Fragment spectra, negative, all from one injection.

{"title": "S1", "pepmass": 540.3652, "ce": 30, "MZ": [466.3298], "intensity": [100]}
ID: A weak lead: LPC O-16:0, C24H52NO6P, [M+CH3COO]-. Confidence 0.57. tR 190 s.
Assigned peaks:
466.3298 C23H49NO6P- (C3H6O2 lost)

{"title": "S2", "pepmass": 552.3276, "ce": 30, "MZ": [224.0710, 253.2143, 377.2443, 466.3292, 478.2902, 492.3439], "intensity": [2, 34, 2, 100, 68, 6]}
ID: Precursor loses C3H2O3 to 466.3292. Formula candidates: C28H46N3O8- 0.19. tR 190 s.

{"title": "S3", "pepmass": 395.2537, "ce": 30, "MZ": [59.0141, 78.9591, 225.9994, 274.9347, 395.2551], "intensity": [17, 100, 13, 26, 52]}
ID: Tentative composition C19H40O6P-. A better scan would help confirm this. Confidence 0.71. tR 190 s.
Assigned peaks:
395.2551 C19H40O6P- precursor
78.9591 O3P-
59.0141 C2H3O2-

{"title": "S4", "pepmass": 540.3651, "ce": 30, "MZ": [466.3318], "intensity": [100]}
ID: A weak lead: LPC O-16:0, C24H52NO6P, [M+CH3COO]-. Confidence 0.57. tR 190 s.
Assigned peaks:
466.3318 C23H49NO6P- (C3H6O2 lost)

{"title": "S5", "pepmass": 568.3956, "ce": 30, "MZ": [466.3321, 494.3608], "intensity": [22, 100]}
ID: Tentative composition C28H59NO8P-. Confidence 0.51. tR 190 s.
Assigned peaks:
494.3608 C25H53NO6P- (C3H6O2 lost)
466.3321 C23H49NO6P- (C5H10O2 lost)

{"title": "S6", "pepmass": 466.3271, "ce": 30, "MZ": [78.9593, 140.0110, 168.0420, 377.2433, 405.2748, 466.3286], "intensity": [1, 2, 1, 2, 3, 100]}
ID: A weak lead: LPE O-18:0, C23H50NO6P, [M-H]-. Confidence 0.58. tR 191 s.
Assigned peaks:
466.3286 C23H49NO6P- precursor
405.2748 C21H42O5P- (C2H7NO lost)
377.2433 C19H38O5P- (C4H11NO lost)
168.0420 C4H11NO4P-
140.0110 C2H7NO4P-
78.9593 O3P-

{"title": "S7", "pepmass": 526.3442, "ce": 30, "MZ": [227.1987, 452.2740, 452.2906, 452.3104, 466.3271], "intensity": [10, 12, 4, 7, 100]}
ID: A weak lead: LPE O-18:0, C23H50NO6P, [M+CH3COO]-. This ion alone may not settle the call. Confidence 0.52. tR 191 s.
Assigned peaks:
466.3271 C23H49NO6P- (C2H4O2 lost)
452.3104 C22H47NO6P- (C3H6O2 lost)
452.2740 C21H43NO7P- (C4H10O lost)

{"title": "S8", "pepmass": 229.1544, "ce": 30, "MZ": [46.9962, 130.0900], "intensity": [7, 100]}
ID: Ion formula C11H21N2O3-; adduct and structure open. A better scan would help confirm this. Much of the strong signal is not assigned to this ion. tR 191 s.

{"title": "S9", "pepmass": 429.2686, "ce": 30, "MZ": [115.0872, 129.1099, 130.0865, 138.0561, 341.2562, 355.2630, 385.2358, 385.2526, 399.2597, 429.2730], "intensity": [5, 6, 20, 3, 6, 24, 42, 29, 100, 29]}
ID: Precursor loses CH2O to 399.2597. Formula candidates: C20H37N4O6- 0.13. tR 191 s.

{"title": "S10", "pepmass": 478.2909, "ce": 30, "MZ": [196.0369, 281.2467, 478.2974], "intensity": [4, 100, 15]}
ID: A weak lead: LPE 18:1, C23H46NO7P, [M-H]-. Confidence 0.56. tR 191 s.
Assigned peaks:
478.2974 C23H45NO7P- precursor
281.2467 C18H33O2- (C5H12NO5P lost)

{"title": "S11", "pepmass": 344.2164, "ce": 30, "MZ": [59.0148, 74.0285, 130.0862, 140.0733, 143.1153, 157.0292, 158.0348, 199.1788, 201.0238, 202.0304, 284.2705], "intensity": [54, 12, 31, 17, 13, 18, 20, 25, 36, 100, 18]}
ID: Ion formula C16H30N3O5-; adduct and structure open. A better scan would help confirm this. Much of the strong signal is not assigned to this ion. The spectrum may be mixed. tR 192 s.

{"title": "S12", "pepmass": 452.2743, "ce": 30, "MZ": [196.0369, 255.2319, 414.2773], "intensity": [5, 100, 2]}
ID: Probably LPE 16:0, C21H44NO7P, as [M-H]-. Confidence 0.77. tR 193 s.
Assigned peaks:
255.2319 C16H31O2- (C5H12NO5P lost)
196.0369 C5H11NO5P-

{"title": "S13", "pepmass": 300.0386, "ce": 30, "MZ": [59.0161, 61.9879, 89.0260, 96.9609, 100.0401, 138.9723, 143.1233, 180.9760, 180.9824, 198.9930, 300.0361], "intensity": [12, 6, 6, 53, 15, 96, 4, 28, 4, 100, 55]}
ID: [M-H]- of C8H15NO9S; best candidate, uncertain: N-Acetylglucosamine 6-sulfate, CC(=O)NC1C(O)OC(COS(=O)(=O)O)C(O)C1O. Likely class: Organooxygen compounds. Confidence 0.60. tR 193 s.
Ranked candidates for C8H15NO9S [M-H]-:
N-Acetylglucosamine 6-sulfate, CC(=O)NC1C(O)OC(COS(=O)(=O)O)C(O)C1O (0.60)
N-Acetylgalactosamine 6-sulfate, CC(=O)NC(C=O)C(O)C(O)C(O)COS(=O)(=O)O (0.03)
something else (0.37)
Assigned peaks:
300.0361 C8H14NO9S- precursor
198.9930 C4H7O7S- (C4H7NO2 lost)
180.9824 C4H5O6S- (C4H9NO3 lost)
100.0401 C4H6NO2- (C4H8O7S lost)
96.9609 HO4S-

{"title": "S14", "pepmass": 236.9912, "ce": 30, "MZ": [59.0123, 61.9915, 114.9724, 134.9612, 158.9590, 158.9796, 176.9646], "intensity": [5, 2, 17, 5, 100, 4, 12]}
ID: Likely inorganic or metal-containing ion. Confidence 0.80. tR 194 s.

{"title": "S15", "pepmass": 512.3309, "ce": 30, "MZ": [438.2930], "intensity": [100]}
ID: Ion formula C24H51NO8P-; adduct and structure open. This ion alone may not settle the call. Much of the strong signal is not assigned to this ion. tR 195 s.

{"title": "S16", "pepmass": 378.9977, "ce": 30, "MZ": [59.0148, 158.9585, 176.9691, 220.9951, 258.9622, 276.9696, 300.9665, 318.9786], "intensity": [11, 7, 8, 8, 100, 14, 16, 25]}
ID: Likely inorganic or metal-containing ion. Confidence 0.80. tR 197 s.

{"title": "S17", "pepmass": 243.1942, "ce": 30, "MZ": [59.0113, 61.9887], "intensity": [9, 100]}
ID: Tentative composition C14H27O3-. Much of the strong signal is not assigned to this ion. tR 198 s.

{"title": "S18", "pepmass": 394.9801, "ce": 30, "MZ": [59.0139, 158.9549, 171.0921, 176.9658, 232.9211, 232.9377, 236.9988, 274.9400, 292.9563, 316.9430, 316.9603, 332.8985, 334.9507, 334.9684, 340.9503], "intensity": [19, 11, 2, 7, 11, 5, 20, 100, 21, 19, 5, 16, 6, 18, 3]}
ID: Likely inorganic or metal-containing ion. A better scan would help confirm this. Confidence 0.78. tR 198 s.

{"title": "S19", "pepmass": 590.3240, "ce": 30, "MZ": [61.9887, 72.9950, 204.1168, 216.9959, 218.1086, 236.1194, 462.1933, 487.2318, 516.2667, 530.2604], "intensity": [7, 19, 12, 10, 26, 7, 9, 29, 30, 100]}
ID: Tentative composition C26H54ClNO9P-. This ion alone may not settle the call. Confidence 0.67. tR 200 s.
Assigned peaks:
530.2604 C23H46ClNO8P- (C3H8O lost)

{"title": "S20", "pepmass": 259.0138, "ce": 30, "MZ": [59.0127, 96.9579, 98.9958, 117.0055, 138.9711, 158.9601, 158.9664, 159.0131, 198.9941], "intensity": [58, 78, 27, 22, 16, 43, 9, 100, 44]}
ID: Precursor loses C2H4O2 to 198.9941. Low-mass fragments fit 59.0127 C2H3O2-. tR 200 s.

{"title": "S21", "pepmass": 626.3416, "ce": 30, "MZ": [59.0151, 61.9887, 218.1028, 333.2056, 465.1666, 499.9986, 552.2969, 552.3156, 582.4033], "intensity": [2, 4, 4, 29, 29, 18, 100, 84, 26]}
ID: Tentative composition C29H53O14-. What was isolated is the M+1 isotope of that ion. Confidence 0.62. tR 200 s.

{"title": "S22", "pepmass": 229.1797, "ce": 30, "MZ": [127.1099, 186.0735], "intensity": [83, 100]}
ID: Ion formula C13H25O3-; adduct and structure open. A better scan would help confirm this. Much of the strong signal is not assigned to this ion. tR 201 s.

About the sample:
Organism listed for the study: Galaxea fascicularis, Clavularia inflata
MS platform: ABI Sciex 6600 TripleTOF
Sample: material: whole coral holobiont; time: 72 h; treatment: heat stress (33 °C); method: HILIC, negative mode; chromatography: HILIC; ACQUITY UPLC BEH Amide (100 x 2.1mm,1.7um)
Data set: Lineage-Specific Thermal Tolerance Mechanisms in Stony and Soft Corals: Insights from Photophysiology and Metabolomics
